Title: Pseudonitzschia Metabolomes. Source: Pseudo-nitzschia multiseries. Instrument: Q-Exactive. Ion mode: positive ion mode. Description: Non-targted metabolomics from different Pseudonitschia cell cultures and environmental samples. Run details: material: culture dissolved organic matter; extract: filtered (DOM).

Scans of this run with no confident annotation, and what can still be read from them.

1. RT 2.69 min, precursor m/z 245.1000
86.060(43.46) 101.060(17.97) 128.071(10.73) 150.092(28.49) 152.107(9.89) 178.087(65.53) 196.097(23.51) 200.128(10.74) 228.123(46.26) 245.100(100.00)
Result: Composition C9H18NaO6+; not identified further. This ion alone may not settle the call. Some main peaks are unassigned, so the spectrum may be mixed.

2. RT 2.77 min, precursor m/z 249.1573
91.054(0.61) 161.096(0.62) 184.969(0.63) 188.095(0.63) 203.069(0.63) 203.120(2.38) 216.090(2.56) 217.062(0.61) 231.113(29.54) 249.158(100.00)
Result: Composition C12H22N2NaO2+; not identified further. This ion alone may not settle the call.

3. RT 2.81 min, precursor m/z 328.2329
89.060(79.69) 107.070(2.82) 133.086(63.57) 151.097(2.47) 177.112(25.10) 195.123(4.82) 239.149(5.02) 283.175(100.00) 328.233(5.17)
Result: [M+NH4]+ of C14H30O7; best candidate, uncertain: CCOCCOCCOCCOCCOCCOCCO.
Peak assignments: 328.233: precursor | 283.175: C12H27O7+ (C2H7N lost) | 239.149: C10H23O6+ (C4H11NO lost) | 195.123: C8H19O5+ | 177.112: C8H17O4+ | 133.086: C6H13O3+ | 89.060: C4H9O2+
Ranked candidates for C14H30O7 [M+NH4]+: CCOCCOCCOCCOCCOCCOCCO (0.63) | something else (0.37)

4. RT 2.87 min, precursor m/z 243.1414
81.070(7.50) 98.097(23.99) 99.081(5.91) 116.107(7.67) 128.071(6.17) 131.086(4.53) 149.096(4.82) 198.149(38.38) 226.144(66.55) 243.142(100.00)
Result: Low-mass fragments fit 116.107 C6H14NO+, 99.081 C6H11O+, 81.070 C6H9+.

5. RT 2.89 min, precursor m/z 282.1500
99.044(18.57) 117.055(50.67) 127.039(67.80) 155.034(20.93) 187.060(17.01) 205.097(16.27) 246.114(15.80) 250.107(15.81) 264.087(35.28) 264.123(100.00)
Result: Low-mass fragments fit 117.055 C5H9O3+, 99.044 C5H7O2+.

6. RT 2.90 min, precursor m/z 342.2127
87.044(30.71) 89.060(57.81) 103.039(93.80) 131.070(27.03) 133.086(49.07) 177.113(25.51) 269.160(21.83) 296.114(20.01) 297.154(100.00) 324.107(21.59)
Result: Tentatively CCOC(=O)COCCOCCOCCOCCOCCO or a related isomer (C14H28O8, [M+NH4]+).
Peak assignments: 297.154: C12H25O8+ (C2H7N lost) | 269.160: C11H25O7+ (C3H7NO lost) | 177.113: C8H17O4+ | 133.086: C6H13O3+ | 131.070: C6H11O3+ | 103.039: C4H7O3+ | 89.060: C4H9O2+ | 87.044: C4H7O2+
Ranked candidates for C14H28O8 [M+NH4]+: CCOC(=O)COCCOCCOCCOCCOCCO (0.42) | something else (0.58)

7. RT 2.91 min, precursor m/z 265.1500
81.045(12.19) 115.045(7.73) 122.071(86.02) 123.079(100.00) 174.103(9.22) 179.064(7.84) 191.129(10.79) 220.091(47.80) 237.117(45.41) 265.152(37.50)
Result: Low-mass fragments fit 174.103 C10H12N3+, 122.071 C6H8N3+, 81.045 C4H5N2+.

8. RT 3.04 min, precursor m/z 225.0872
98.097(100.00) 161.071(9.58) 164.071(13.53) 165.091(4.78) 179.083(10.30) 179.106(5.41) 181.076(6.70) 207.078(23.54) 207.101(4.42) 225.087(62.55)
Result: Likely formula C10H12N2O4 ([M+H]+, ion C10H13N2O4+).

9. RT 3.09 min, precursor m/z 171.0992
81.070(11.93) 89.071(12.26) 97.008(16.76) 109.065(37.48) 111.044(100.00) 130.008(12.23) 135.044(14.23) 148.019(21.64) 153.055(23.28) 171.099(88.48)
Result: Low-mass fragments fit 111.044 C6H7O2+.

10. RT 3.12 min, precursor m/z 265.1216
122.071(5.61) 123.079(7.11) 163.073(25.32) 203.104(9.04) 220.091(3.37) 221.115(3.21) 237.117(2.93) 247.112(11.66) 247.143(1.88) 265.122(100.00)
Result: Neutral losses: H2O to 247.112. Low-mass fragments fit 122.071 C6H8N3+.

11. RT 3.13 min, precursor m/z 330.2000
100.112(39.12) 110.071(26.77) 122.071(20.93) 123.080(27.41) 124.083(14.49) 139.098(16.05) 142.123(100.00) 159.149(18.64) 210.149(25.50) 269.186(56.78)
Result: Low-mass fragments fit 159.149 C8H19N2O+, 142.123 C8H16NO+, 139.098 C6H11N4+, 123.080 C8H11O+, 122.071 C6H8N3+, 110.071 C5H8N3+, 100.112 C6H14N+.

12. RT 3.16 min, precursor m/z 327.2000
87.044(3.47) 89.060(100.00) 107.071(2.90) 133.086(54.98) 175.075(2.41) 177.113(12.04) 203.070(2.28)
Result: Tentatively heptaethylene glycol, OCCOCCOCCOCCOCCOCCOCCO or a related isomer (C14H30O8, [M+H]+).
Peak assignments: 177.113: C8H17O4+ | 133.086: C6H13O3+ | 89.060: C4H9O2+
Ranked candidates for C14H30O8 [M+H]+: heptaethylene glycol, OCCOCCOCCOCCOCCOCCOCCO (0.14) | something else (0.86)

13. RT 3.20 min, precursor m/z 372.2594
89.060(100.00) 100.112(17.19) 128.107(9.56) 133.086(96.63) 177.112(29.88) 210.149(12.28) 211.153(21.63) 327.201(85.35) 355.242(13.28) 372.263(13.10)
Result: Likely formula C16H34O8 ([M+NH4]+, ion C16H38NO8+).
Peak assignments: 372.263: precursor | 327.201: C14H31O8+ (C2H7N lost) | 177.112: C8H17O4+ | 133.086: C6H13O3+ | 89.060: C4H9O2+
Ranked candidates for C16H34O8 [M+NH4]+: CCOCCOCCOCCOCCOCCOCCOCCO (0.30) | CCC(O)COCCOCCOCCOCCOCCOCCO (0.05) | something else (0.65)

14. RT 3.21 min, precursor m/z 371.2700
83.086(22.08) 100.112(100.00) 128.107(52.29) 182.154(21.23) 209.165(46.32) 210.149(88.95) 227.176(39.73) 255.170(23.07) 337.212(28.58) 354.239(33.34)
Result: Low-mass fragments fit 128.107 C7H14NO+, 100.112 C6H14N+, 83.086 C6H11+.

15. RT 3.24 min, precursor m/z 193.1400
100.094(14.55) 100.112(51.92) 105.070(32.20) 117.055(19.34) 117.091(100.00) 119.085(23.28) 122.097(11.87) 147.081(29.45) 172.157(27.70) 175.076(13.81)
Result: Unassigned.
